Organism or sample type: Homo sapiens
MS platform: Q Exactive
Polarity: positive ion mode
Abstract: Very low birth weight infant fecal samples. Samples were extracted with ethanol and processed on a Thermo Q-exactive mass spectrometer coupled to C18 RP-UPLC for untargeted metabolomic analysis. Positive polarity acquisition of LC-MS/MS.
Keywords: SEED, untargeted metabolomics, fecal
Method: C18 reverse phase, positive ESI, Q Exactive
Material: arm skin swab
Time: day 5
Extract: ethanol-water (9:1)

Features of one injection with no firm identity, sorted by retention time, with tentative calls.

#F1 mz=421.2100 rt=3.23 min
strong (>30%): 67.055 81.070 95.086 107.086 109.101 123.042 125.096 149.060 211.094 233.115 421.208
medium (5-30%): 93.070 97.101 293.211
Low-mass fragments fit 109.101 C8H13+, 107.086 C8H11+, 97.101 C7H13+, 95.086 C7H11+, 93.070 C7H9+, 81.070 C6H9+, 67.055 C5H7+. No confident formula. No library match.

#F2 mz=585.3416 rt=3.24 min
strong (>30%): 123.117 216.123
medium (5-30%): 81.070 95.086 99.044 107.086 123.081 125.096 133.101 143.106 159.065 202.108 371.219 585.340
Best ion formula, uncertain: C34H49O8+. This ion alone may not settle the call. (p = 0.53).
Fragment ions: 81.070 = C6H9+; 95.086 = C7H11+; 99.044 = C5H7O2+; 107.086 = C8H11+; 123.081 = C8H11O+; 123.117 = C9H15+; 125.096 = C8H13O+; 133.101 = C10H13+; 143.106 = C8H15O2+; 159.065 = C7H11O4+; 585.340 = C34H49O8+ (precursor)

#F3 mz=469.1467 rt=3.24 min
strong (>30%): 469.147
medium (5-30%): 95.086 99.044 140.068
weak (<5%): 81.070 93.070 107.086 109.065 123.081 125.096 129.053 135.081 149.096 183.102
Best ion formula, uncertain: C23H26NaO9+. This ion alone may not settle the call. (p = 0.67).
Fragment ions: 81.070 = C6H9+; 93.070 = C7H9+; 95.086 = C7H11+; 99.044 = C5H7O2+; 107.086 = C8H11+; 109.065 = C7H9O+; 123.081 = C8H11O+; 125.096 = C8H13O+; 129.053 = C4H10NaO3+; 135.081 = C9H11O+; 149.096 = C10H13O+; 183.102 = C10H15O3+; 469.147 = C23H26NaO9+ (precursor)

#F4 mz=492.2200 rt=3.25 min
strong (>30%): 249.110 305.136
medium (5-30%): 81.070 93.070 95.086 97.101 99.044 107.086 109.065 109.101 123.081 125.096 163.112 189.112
Best ion formula, uncertain: C25H34NO9+. This scan alone may not settle the call.

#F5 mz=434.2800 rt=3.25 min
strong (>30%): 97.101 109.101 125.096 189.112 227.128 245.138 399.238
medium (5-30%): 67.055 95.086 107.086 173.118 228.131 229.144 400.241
Low-mass fragments fit 109.101 C8H13+, 107.086 C8H11+, 97.101 C7H13+, 95.086 C7H11+, 67.055 C5H7+. No confident formula. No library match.

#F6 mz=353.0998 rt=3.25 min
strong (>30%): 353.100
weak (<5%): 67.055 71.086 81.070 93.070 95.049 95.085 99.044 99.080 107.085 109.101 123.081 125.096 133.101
C18H18NaO6+; most likely C18H18O6 as [M+Na]+. No structure assigned. This scan alone may not settle the call. (p = 0.70).
Fragment ions: 67.055 = C5H7+; 71.086 = C5H11+; 81.070 = C6H9+; 93.070 = C7H9+; 95.049 = C6H7O+; 95.085 = C7H11+; 99.044 = C5H7O2+; 99.080 = C6H11O+; 107.085 = C8H11+; 109.101 = C8H13+; 123.081 = C8H11O+; 125.096 = C8H13O+; 133.101 = C10H13+; 353.100 = C18H18NaO6+ (precursor)

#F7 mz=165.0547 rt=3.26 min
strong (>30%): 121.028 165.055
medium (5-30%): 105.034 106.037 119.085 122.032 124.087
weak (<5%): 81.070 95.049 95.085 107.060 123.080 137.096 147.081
Best ion formula, uncertain: C9H9O3+. (p = 0.67).
Fragment ions: 81.070 = C6H9+ (C3O3 lost); 95.049 = C6H7O+ (C3H2O2 lost); 105.034 = C7H5O+ (C2H4O2 lost); 121.028 = C7H5O2+ (C2H4O lost); 165.055 = C9H9O3+ (precursor)

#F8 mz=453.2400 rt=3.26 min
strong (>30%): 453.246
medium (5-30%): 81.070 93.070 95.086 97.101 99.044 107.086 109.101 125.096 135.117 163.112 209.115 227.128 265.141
Low-mass fragments fit 135.117 C10H15+, 109.101 C8H13+, 107.086 C8H11+, 97.101 C7H13+, 95.086 C7H11+, 93.070 C7H9+, 81.070 C6H9+. No confident formula. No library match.
